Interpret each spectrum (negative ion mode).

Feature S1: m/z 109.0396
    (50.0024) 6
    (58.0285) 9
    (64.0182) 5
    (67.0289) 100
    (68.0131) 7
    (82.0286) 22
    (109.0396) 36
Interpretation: Precursor loses HCN to 82.0286, C2H2O to 67.0289. By mass alone: 68.0131 C3H2NO-, 67.0289 C3H3N2-. No formula scored well. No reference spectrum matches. tR 1.0 min. Energy setting: 30.

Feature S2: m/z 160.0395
    (132.0444) 18 "C8H6NO- (loss of CO)"
    (158.0239) 4
    (160.0395) 100 "precursor"
Interpretation: Likely formula C9H7NO2 ([M-H]-, ion C9H6NO2-). A better scan would help confirm this. Estimated probability 0.72. tR 1.0 min. Energy setting: 30.

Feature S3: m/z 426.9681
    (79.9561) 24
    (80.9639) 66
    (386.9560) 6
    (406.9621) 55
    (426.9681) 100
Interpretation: Reads as inorganic or metal-containing ion. Estimated probability 0.80. tR 1.1 min. Energy setting: 30.

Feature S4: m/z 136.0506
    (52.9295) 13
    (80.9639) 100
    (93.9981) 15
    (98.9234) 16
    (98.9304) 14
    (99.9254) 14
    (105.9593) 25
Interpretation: Ion formula probably C6H6N3O-. A better scan would help confirm this. The spectrum may be mixed. tR 1.0 min. Energy setting: 30.

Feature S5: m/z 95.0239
    (65.0135) 3
    (65.9972) 100 "C3NO- (loss of CH3N)"
    (68.0130) 11 "C3H2NO- (loss of HCN)"
    (95.0238) 19 "precursor"
Interpretation: Likely formula C4H4N2O ([M-H]-, ion C4H3N2O-). Estimated probability 0.86. tR 1.0 min. Energy setting: 30.

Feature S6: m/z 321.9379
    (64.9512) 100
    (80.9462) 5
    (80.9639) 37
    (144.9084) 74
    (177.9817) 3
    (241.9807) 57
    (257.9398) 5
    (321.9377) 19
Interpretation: Reads as inorganic or metal-containing ion. Estimated probability 0.80. tR 1.0 min. Energy setting: 30.

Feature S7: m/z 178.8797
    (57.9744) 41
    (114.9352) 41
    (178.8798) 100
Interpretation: Reads as inorganic or metal-containing ion. A better scan would help confirm this. Estimated probability 0.78. tR 1.1 min. Energy setting: 30.

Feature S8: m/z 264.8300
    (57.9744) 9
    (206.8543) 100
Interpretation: Reads as inorganic or metal-containing ion. A better scan would help confirm this. Estimated probability 0.78. tR 1.1 min. Energy setting: 30.

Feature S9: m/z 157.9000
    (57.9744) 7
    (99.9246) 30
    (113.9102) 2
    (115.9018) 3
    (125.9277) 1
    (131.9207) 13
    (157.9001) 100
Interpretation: Reads as inorganic or metal-containing ion. Estimated probability 0.80. tR 1.1 min. Energy setting: 30.

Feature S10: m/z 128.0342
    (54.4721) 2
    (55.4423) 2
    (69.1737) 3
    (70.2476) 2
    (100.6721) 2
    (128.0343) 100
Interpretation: Ion formula probably C5H6NO3-. A better scan would help confirm this. tR 1.1 min. Energy setting: 30.

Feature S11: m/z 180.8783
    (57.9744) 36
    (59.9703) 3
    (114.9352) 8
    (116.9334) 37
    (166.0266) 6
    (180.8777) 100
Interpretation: Reads as inorganic or metal-containing ion. Estimated probability 0.80. tR 1.1 min. Energy setting: 30.

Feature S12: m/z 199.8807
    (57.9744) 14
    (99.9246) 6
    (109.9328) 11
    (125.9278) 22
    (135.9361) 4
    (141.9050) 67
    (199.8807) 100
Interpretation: Reads as inorganic or metal-containing ion. Estimated probability 0.80. tR 1.1 min. Energy setting: 30.

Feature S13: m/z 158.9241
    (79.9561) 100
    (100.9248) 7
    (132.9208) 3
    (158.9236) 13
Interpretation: Reads as inorganic or metal-containing ion. Estimated probability 0.80. tR 1.1 min. Energy setting: 30.

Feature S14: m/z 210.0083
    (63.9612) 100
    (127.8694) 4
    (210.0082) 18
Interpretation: Ion formula probably C5H8NO6S-. A better scan would help confirm this. Estimated probability 0.75. tR 1.0 min. Energy setting: 30.

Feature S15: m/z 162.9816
    (118.9915) 100 "C2F5- (loss of CO2)"
    (162.9818) 3 "precursor"
Interpretation: [M-H]- of C3HF5O2, probably PFPrA, O=C(O)C(F)(F)C(F)(F)F. A better scan would help confirm this. Estimated probability 0.87. tR 1.1 min. Energy setting: 30.
Ranked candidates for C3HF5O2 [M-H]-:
  87% PFPrA, O=C(O)C(F)(F)C(F)(F)F
  13% something else

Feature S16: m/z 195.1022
    (83.0126) 100 "C4H3O2-"
    (93.0334) 7 "C6H5O-"
    (137.0235) 5 "C7H5O3- (loss of C4H10)"
    (138.0312) 9
    (149.0965) 4
    (151.1119) 99 "C10H15O- (loss of CO2)"
    (160.8413) 74
    (195.1022) 7 "precursor"
Interpretation: Ion formula probably C11H15O3-. Estimated probability 0.60. tR 1.0 min. Energy setting: 30.

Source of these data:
Source: Arabidopsis thaliana
Instrument: Thermo Q Exactive HF hybrid Orbitrap
Run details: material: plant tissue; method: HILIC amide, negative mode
Study: Arabidopsis Nit1 knockout metabolomics
